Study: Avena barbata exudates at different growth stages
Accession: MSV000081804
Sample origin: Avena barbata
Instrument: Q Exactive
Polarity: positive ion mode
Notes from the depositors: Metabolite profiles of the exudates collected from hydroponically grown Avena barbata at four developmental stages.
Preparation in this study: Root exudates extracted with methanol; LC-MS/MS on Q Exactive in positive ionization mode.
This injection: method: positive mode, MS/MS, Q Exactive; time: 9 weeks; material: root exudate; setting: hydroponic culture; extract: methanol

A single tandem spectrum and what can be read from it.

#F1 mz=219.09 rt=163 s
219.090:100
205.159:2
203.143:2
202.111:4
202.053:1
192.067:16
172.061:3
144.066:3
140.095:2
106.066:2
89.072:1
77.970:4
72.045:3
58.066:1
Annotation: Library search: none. Formula: undetermined. Fragments with one fitting formula: 106.066 C7H8N+, 72.045 C3H6NO+.
